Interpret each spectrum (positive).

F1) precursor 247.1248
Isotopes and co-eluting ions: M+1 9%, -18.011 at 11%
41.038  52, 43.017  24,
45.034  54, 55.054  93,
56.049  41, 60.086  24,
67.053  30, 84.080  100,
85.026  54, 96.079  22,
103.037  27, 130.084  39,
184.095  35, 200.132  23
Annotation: Tentative composition C10H19N2O5+. This spectrum alone may not be enough to confirm it. Estimated probability 0.67. RT 132 s. Collision energy 20.
Structure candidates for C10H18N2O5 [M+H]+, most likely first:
Ile-Asp, CCC(C)C(N)C(=O)NC(CC(=O)O)C(=O)O, p=8%
Leu-Asp, CC(C)CC(N)C(=O)NC(CC(=O)O)C(=O)O, p=7%
Asp-Ile, CCC(C)C(NC(=O)C(N)CC(=O)O)C(=O)O, p=4%
none of these, p=81%
Assigned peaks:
41.038 = C3H5+
43.017 = C2H3O+
45.034 = C2H5O+
55.054 = C4H7+
56.049 = C3H6N+
67.053 = C5H7+
84.080 = C5H10N+
85.026 = C4H5O2+
96.079 = C6H10N+
103.037 = C4H7O3+
130.084 = C6H12NO2+
184.095 = C9H14NO3+ (CH5NO2 lost)

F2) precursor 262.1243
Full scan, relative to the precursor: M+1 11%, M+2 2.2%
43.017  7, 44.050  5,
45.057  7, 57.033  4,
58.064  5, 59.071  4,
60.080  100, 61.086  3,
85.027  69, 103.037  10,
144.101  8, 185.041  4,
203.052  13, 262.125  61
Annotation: A weak lead: CAR 4:1;O2, C11H19NO6, [M+H]+. Estimated probability 0.53. RT 136 s. Collision energy 20.
Assigned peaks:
43.017 = C2H3O+
44.050 = C2H6N+
58.064 = C3H8N+
60.080 = C3H10N+
85.027 = C4H5O2+
103.037 = C4H7O3+
144.101 = C7H14NO2+
203.052 = C8H11O6+ (C3H9N lost)
262.125 = C11H20NO6+ (precursor)

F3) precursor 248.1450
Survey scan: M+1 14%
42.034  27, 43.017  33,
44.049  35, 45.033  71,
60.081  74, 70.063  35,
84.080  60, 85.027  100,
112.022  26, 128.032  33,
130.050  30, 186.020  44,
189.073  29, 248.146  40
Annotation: A weak lead: CAR 4:0;O, C11H21NO5, [M+H]+. A better scan would help confirm this. Estimated probability 0.67. RT 134 s. Collision energy 20.
Assigned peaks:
42.034 = C2H4N+
43.017 = C2H3O+
44.049 = C2H6N+
45.033 = C2H5O+
60.081 = C3H10N+
70.063 = C4H8N+
84.080 = C5H10N+
85.027 = C4H5O2+
112.022 = CH6NO5+
128.032 = C5H6NO3+
130.050 = C5H8NO3+
189.073 = C8H13O5+ (C3H9N lost)
248.146 = C11H22NO5+ (precursor)

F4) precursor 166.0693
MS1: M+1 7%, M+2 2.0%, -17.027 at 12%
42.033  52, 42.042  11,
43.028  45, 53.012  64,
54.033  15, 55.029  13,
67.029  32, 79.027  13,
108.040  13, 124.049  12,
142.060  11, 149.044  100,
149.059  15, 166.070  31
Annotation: Tentative composition C6H8N5O+. A better scan would help confirm this. Estimated probability 0.73. RT 134 s. Collision energy 20.
Structure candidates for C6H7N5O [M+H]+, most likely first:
7-MeG, Cn1cnc2nc(N)nc(O)c21, p=14%
9-Methylguanine, Cn1cnc2c(O)nc(N)nc21, p=9%
none of these, p=77%
Assigned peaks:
42.033 = C2H4N+
53.012 = C2HN2+
54.033 = C3H4N+
55.029 = C2H3N2+
67.029 = C3H3N2+ (C3H5N3O lost)
79.027 = C4H3N2+ (C2H5N3O lost)
124.049 = C5H6N3O+ (CH2N2 lost)
149.044 = C6H5N4O+ (NH3 lost)
166.070 = C6H8N5O+ (precursor)

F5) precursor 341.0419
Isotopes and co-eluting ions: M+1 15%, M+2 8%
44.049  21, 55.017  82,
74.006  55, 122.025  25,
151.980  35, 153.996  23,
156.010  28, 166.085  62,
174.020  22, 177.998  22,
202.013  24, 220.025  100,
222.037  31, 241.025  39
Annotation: Tentative composition C10H17N2O7S2+. A better scan would help confirm this. Estimated probability 0.80. RT 132 s. Collision energy 20.
Structure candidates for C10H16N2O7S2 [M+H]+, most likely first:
NC(CSSC(C(=O)CCC(=O)O)C(N)C(=O)O)C(=O)O, p=28%
none of these, p=72%
Assigned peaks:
44.049 = C2H6N+
55.017 = C3H3O+
74.006 = C2H4NS+
122.025 = C3H8NO2S+
156.010 = C6H6NO2S+
166.085 = C9H12NO2+
174.020 = C6H8NO3S+
220.025 = C7H10NO5S+
222.037 = C10H8NO5+
241.025 = C9H9N2O4S+

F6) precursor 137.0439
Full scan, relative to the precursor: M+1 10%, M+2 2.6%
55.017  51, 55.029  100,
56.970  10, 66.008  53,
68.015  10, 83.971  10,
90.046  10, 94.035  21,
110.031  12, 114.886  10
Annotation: Tentative composition C5H5N4O+. Estimated probability 0.66. RT 136 s. Collision energy 20.
Structure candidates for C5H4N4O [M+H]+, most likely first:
Allopurinol, Oc1ncnc2n[nH]cc12, p=37%
8H-purin-2-ol, Oc1ncc2c(n1)=NCN=2, p=4%
3H-pyrimido[5,4-c][1,2,5]oxadiazine, c1ncc2c(n1)=NCON=2, p=3%
none of these, p=56%
Assigned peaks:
55.017 = C3H3O+ (C2H2N4 lost)
55.029 = C2H3N2+ (C3H2N2O lost)

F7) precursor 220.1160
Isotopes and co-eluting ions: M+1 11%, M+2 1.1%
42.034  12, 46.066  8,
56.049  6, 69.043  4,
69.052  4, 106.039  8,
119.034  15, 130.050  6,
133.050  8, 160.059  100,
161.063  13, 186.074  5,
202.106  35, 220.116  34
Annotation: [M+H]+ of C10H13N5O; a weak lead is Zeatin, CC(=CCNc1nc[nH]c2ncnc1-2)CO or something close to it. Estimated probability 0.51. RT 131 s. Collision energy 20.
Structure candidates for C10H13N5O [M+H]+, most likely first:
Zeatin, CC(=CCNc1nc[nH]c2ncnc1-2)CO, p=44%
1-(6-amino-7H-purin-2-yl)-3-methylbut-2-en-1-ol, CC(C)=CC(O)c1nc(N)c2[nH]cnc2n1, p=10%
C=C(C)C(O)CNc1ncnc2nc[nH]c12 (in silico), p=4%
CC(C)C1Nc2c3ncnc-3ncn2C1O (in silico), p=3%
none of these, p=39%
Assigned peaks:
42.034 = C2H4N+
46.066 = C2H8N+
56.049 = C3H6N+
69.043 = C3H5N2+
106.039 = C5H4N3+
119.034 = C5H3N4+
133.050 = C6H5N4+ (C4H9NO lost)
160.059 = C7H6N5+ (C3H8O lost)
202.106 = C10H12N5+ (H2O lost)
220.116 = C10H14N5O+ (precursor)

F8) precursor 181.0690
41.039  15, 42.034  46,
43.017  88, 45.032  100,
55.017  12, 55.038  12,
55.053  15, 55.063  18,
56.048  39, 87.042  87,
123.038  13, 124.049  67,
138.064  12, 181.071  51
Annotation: Ion C7H9N4O2+, likely [M+H]+ of C7H8N4O2; structure open. Estimated probability 0.85. RT 132 s. Collision energy 20.
Structure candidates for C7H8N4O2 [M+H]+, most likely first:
1,8-dimethyl-3,7-dihydropurine-2,6-dione, Cc1nc2[nH]c(=O)n(C)c(=O)c2[nH]1, p=6%
Paraxanthine, Cn1c(O)nc2ncn(C)c2c1=O, p=5%
Theophylline, Cn1c(=O)c2[nH]cnc2n(C)c1=O, p=4%
1,9-dimethyl-3H-purine-2,6-dione, Cn1c(=O)[nH]c2c(ncn2C)c1=O, p=4%
none of these, p=81%
Assigned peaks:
41.039 = C3H5+
42.034 = C2H4N+
43.017 = C2H3O+
45.032 = C2H5O+
55.017 = C3H3O+
55.053 = C4H7+
56.048 = C3H6N+
124.049 = C5H6N3O+ (C2H3NO lost)
138.064 = C6H8N3O+ (HNCO lost)
181.071 = C7H9N4O2+ (precursor)

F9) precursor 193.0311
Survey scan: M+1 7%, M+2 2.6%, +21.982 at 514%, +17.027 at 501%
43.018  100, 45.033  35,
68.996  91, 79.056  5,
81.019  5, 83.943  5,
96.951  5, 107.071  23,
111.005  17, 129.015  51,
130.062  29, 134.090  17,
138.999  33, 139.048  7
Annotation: Tentatively Citric acid, O=C(O)CC(O)(CC(=O)O)C(=O)O (C6H8O7, [M+H]+). A better scan would help confirm this. Estimated probability 0.52. RT 135 s. Collision energy 20.
Structure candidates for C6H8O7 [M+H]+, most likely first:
Citric acid, O=C(O)CC(O)(CC(=O)O)C(=O)O, p=52%
2-[(3R)-3,5,5-trihydroxy-2-oxooxolan-3-yl]acetic acid, O=C(O)CC1(O)CC(O)(O)OC1=O, p=8%
2-(dioxiran-3-ylmethyl)-2-hydroxybutanedioic acid, O=C(O)CC(O)(CC1OO1)C(=O)O, p=7%
2-(1-hydroperoxyethenyl)-2-hydroxybutanedioic acid, C=C(OO)C(O)(CC(=O)O)C(=O)O, p=4%
none of these, p=29%
Assigned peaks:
43.018 = C2H3O+
45.033 = C2H5O+
68.996 = C3HO2+
81.019 = CH5O4+

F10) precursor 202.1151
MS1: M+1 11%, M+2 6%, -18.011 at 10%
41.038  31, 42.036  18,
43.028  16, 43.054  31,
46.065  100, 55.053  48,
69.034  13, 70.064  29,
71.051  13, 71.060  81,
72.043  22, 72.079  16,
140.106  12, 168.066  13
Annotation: Tentatively 2-Oxo-5-(3,3-dimethylguanidine-1-yl)pentanoic acid, CN(C)C(N)=NCCCC(=O)C(=O)O (C8H15N3O3, [M+H]+). A better scan would help confirm this. Estimated probability 0.62. RT 134 s. Collision energy 20.
Structure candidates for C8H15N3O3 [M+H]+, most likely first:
2-Oxo-5-(3,3-dimethylguanidine-1-yl)pentanoic acid, CN(C)C(N)=NCCCC(=O)C(=O)O, p=62%
CN(C)NC=NCCCC(=O)C(=O)O, p=4%
none of these, p=34%
Assigned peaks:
41.038 = C3H5+
43.054 = C3H7+
46.065 = C2H8N+
55.053 = C4H7+
69.034 = C4H5O+
70.064 = C4H8N+
71.060 = C3H7N2+
72.043 = C3H6NO+
72.079 = C4H10N+

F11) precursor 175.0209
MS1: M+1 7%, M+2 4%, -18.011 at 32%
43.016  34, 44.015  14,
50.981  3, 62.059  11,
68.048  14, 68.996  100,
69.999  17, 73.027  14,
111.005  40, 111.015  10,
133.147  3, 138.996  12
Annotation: Tentative composition C6H7O6+. A better scan would help confirm this. Estimated probability 0.82. RT 135 s. Collision energy 20.
Assigned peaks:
43.016 = C2H3O+
68.996 = C3HO2+
73.027 = C3H5O2+
111.005 = C5H3O3+ (CH2O2 + H2O lost)

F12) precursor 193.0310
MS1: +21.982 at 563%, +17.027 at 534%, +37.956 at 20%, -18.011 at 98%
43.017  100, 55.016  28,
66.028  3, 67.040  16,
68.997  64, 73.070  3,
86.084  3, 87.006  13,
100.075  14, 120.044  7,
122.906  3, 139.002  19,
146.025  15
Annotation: Tentatively Citric acid, O=C(O)CC(O)(CC(=O)O)C(=O)O (C6H8O7, [M+H]+). A better scan would help confirm this. Estimated probability 0.65. RT 135 s. Collision energy 20.
Structure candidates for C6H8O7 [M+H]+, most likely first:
Citric acid, O=C(O)CC(O)(CC(=O)O)C(=O)O, p=65%
2-(dioxiran-3-ylmethyl)-2-hydroxybutanedioic acid, O=C(O)CC(O)(CC1OO1)C(=O)O, p=12%
2-[(3R)-3,5,5-trihydroxy-2-oxooxolan-3-yl]acetic acid, O=C(O)CC1(O)CC(O)(O)OC1=O, p=3%
none of these, p=20%
Assigned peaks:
43.017 = C2H3O+
68.997 = C3HO2+
87.006 = C3H3O3+

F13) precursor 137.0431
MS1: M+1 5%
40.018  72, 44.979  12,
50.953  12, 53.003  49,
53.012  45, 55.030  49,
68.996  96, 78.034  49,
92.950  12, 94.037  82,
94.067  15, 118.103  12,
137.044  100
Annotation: Tentative composition C4H9O5+. May be an in-source fragment. Some main peaks are unassigned, so the spectrum may be mixed. RT 136 s. Collision energy 20.

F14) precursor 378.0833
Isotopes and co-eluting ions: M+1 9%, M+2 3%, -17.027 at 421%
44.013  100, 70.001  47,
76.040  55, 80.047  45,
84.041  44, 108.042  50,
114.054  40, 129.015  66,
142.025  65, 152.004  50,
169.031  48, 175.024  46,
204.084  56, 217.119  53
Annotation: Tentative composition C12H12N9O6+. Another ion of the same compound would help confirm this. Estimated probability 0.83. RT 135 s. Collision energy 20.
Assigned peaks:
44.013 = CH2NO+
76.040 = C2H6NO2+
80.047 = C5H6N+
114.054 = C5H8NO2+

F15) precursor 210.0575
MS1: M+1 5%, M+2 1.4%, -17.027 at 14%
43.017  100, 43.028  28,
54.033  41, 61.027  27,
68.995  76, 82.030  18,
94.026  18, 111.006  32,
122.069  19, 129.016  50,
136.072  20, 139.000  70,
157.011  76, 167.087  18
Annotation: Composition C6H12NO7+; not identified further. A better scan would help confirm this. Estimated probability 0.96. RT 131 s. Collision energy 20.
Assigned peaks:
43.017 = C2H3O+
61.027 = C2H5O2+
68.995 = C3HO2+
111.006 = C5H3O3+ (CH9NO4 lost)
129.016 = C5H5O4+ (CH7NO3 lost)
157.011 = C6H5O5+ (2 H2O + NH3 lost)

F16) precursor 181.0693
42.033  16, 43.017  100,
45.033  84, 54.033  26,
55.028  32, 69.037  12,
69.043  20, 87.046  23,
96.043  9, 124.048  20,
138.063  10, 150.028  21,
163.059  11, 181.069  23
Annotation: Ion C7H9N4O2+, likely [M+H]+ of C7H8N4O2; structure open. Estimated probability 0.84. RT 132 s. Collision energy 20.
Structure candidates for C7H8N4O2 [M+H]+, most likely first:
1,8-dimethyl-3,7-dihydropurine-2,6-dione, Cc1nc2[nH]c(=O)n(C)c(=O)c2[nH]1, p=6%
Paraxanthine, Cn1c(O)nc2ncn(C)c2c1=O, p=5%
Theophylline, Cn1c(=O)c2[nH]cnc2n(C)c1=O, p=4%
1,9-dimethyl-3H-purine-2,6-dione, Cn1c(=O)[nH]c2c(ncn2C)c1=O, p=4%
none of these, p=81%
Assigned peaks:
42.033 = C2H4N+
43.017 = C2H3O+
45.033 = C2H5O+
54.033 = C3H4N+
55.028 = C2H3N2+
69.043 = C3H5N2+
96.043 = C5H6NO+ (C2H3N3O lost)
124.048 = C5H6N3O+ (C2H3NO lost)
150.028 = C6H4N3O2+ (CH5N lost)
163.059 = C7H7N4O+ (H2O lost)
181.069 = C7H9N4O2+ (precursor)

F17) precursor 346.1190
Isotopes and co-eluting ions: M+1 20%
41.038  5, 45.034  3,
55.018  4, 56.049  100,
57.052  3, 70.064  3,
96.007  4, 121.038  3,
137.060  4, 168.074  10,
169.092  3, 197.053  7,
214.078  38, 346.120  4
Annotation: Tentatively 3-(3-amino-3-carboxypropyl)uridine, NC(CCn1c(=O)ccn(C2OC(CO)C(O)C2O)c1=O)C(=O)O (C13H19N3O8, [M+H]+). Estimated probability 0.66. RT 136 s. Collision energy 20.
Structure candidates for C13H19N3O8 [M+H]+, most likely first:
3-(3-amino-3-carboxypropyl)uridine, NC(CCn1c(=O)ccn(C2OC(CO)C(O)C2O)c1=O)C(=O)O, p=66%
NC(CC(=O)O)Cn1c(=O)ccn(C2OC(CO)C(O)C2O)c1=O, p=3%
none of these, p=31%
Assigned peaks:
41.038 = C3H5+
55.018 = C3H3O+
56.049 = C3H6N+
96.007 = C4H2NO2+
168.074 = C7H10N3O2+
197.053 = C8H9N2O4+
346.120 = C13H20N3O8+ (precursor)

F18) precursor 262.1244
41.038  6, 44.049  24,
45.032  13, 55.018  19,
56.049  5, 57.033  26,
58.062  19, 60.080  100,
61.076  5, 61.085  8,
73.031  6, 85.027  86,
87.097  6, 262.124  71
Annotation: A weak lead: CAR 4:1;O2, C11H19NO6, [M+H]+. Estimated probability 0.52. RT 132 s. Collision energy 20.
Assigned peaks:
41.038 = C3H5+
44.049 = C2H6N+
45.032 = C2H5O+
55.018 = C3H3O+
56.049 = C3H6N+
57.033 = C3H5O+
60.080 = C3H10N+
85.027 = C4H5O2+
262.124 = C11H20NO6+ (precursor)

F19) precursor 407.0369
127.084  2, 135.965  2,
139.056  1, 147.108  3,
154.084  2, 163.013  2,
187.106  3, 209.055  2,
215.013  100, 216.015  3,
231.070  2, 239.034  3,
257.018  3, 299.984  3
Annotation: Composition C12H16NaO14+; not identified further. Another ion of the same compound would help confirm this. Some main peaks are unassigned, so the spectrum may be mixed. RT 136 s. Collision energy 20.

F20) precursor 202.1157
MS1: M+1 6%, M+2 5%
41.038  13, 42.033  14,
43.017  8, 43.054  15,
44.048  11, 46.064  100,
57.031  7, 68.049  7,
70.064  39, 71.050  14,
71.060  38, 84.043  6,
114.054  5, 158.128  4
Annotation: Tentatively 2-Oxo-5-(3,3-dimethylguanidine-1-yl)pentanoic acid, CN(C)C(N)=NCCCC(=O)C(=O)O (C8H15N3O3, [M+H]+). Estimated probability 0.65. RT 135 s. Collision energy 20.
Structure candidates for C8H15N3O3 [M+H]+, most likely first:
2-Oxo-5-(3,3-dimethylguanidine-1-yl)pentanoic acid, CN(C)C(N)=NCCCC(=O)C(=O)O, p=65%
CN(C)NC=NCCCC(=O)C(=O)O, p=5%
none of these, p=30%
Assigned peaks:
41.038 = C3H5+
42.033 = C2H4N+
43.017 = C2H3O+
43.054 = C3H7+
44.048 = C2H6N+
46.064 = C2H8N+
68.049 = C4H6N+
70.064 = C4H8N+
71.050 = C4H7O+
71.060 = C3H7N2+
84.043 = C4H6NO+
114.054 = C5H8NO2+ (C3H8N2O lost)

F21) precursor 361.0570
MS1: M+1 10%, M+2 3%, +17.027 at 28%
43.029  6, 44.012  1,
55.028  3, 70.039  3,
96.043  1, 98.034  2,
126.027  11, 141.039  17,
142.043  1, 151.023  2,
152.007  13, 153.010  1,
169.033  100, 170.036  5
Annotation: Tentative formulas, best first: C15H13N4O5S+ (100% of fragment height). RT 131 s. Collision energy 20.

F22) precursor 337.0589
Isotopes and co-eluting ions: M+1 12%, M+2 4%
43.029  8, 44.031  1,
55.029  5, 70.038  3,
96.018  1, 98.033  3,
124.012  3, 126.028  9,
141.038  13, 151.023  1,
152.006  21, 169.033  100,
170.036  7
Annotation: Composition C10H9N8O6+; not identified further. RT 132 s. Collision energy 20.

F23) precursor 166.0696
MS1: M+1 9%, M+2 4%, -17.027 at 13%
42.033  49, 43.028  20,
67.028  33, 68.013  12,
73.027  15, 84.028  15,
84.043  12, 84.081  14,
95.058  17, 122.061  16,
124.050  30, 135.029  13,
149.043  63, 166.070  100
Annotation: Tentative composition C6H8N5O+. Estimated probability 0.57. RT 134 s. Collision energy 20.
Structure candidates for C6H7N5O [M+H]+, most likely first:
7-MeG, Cn1cnc2nc(N)nc(O)c21, p=43%
none of these, p=57%
Assigned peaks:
42.033 = C2H4N+
67.028 = C3H3N2+ (C3H5N3O lost)
68.013 = C3H2NO+ (C3H6N4 lost)
84.043 = C4H6NO+ (C2H2N4 lost)
95.058 = C5H7N2+ (CHN3O lost)
124.050 = C5H6N3O+ (CH2N2 lost)
135.029 = C5H3N4O+ (CH5N lost)
166.070 = C6H8N5O+ (precursor)

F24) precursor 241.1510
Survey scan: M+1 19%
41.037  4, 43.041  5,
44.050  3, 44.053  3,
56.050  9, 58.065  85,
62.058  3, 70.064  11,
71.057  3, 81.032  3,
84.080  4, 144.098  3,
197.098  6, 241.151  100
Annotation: Tentative composition C12H21N2O3+. Estimated probability 0.88. RT 132 s. Collision energy 20.
Assigned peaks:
41.037 = C3H5+
56.050 = C3H6N+
58.065 = C3H8N+
70.064 = C4H8N+
84.080 = C5H10N+
241.151 = C12H21N2O3+ (precursor)

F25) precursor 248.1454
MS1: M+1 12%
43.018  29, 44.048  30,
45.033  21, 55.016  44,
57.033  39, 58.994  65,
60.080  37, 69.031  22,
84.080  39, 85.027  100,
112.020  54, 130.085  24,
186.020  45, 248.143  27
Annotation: A weak lead: CAR 4:0;O, C11H21NO5, [M+H]+. A better scan would help confirm this. Estimated probability 0.69. RT 133 s. Collision energy 20.
Assigned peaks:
43.018 = C2H3O+
44.048 = C2H6N+
45.033 = C2H5O+
55.016 = C3H3O+
57.033 = C3H5O+
60.080 = C3H10N+
69.031 = C4H5O+
84.080 = C5H10N+
85.027 = C4H5O2+
130.085 = C6H12NO2+

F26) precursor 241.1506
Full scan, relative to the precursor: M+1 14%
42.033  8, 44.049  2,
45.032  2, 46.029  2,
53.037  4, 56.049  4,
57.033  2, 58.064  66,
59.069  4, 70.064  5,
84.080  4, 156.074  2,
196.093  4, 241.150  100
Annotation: Tentative composition C12H21N2O3+. Estimated probability 0.88. RT 132 s. Collision energy 20.
Assigned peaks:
42.033 = C2H4N+
53.037 = C4H5+
56.049 = C3H6N+
58.064 = C3H8N+
70.064 = C4H8N+
84.080 = C5H10N+

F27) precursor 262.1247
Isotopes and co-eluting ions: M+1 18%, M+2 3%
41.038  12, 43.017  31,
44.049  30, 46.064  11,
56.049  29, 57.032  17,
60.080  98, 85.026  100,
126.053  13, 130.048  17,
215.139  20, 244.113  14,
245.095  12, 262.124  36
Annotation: Tentative composition C11H20NO6+. Estimated probability 0.63. RT 132 s. Collision energy 20.
Assigned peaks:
41.038 = C3H5+
43.017 = C2H3O+
44.049 = C2H6N+
46.064 = C2H8N+
56.049 = C3H6N+
57.032 = C3H5O+
60.080 = C3H10N+
85.026 = C4H5O2+
126.053 = C6H8NO2+
130.048 = C5H8NO3+

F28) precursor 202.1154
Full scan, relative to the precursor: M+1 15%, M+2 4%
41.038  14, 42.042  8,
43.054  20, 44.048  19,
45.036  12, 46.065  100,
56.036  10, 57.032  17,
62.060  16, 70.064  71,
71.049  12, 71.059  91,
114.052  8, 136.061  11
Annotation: Tentatively 2-Oxo-5-(3,3-dimethylguanidine-1-yl)pentanoic acid, CN(C)C(N)=NCCCC(=O)C(=O)O (C8H15N3O3, [M+H]+). Estimated probability 0.65. RT 135 s. Collision energy 20.
Structure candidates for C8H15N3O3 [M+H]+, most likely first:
2-Oxo-5-(3,3-dimethylguanidine-1-yl)pentanoic acid, CN(C)C(N)=NCCCC(=O)C(=O)O, p=65%
CN(C)NC=NCCCC(=O)C(=O)O, p=5%
none of these, p=30%
Assigned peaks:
41.038 = C3H5+
43.054 = C3H7+
44.048 = C2H6N+
46.065 = C2H8N+
62.060 = C2H8NO+
70.064 = C4H8N+
71.049 = C4H7O+
71.059 = C3H7N2+

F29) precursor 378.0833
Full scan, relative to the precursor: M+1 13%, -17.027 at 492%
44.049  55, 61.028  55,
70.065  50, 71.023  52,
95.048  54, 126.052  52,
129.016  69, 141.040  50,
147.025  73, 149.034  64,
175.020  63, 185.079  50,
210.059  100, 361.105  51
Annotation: Tentative composition C12H12N9O6+. Another ion of the same compound would help confirm this. Estimated probability 0.88. RT 135 s. Collision energy 20.
Assigned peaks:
44.049 = C2H6N+
61.028 = C2H5O2+
70.065 = C4H8N+
71.023 = C2H3N2O+
149.034 = C7H5N2O2+

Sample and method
Source: Homo sapiens
MS platform: Bruker TIMS tof MS
Material: urine
Extract: untreated raw urine
Sample metadata: sample source: Urine; chromatography: Reversed phase; Bruker Intensity Solo 1.8 C18-2 (2.1 × 100 mm 1.8 μm 90 Å); factor: Metabolite peak Area
Study: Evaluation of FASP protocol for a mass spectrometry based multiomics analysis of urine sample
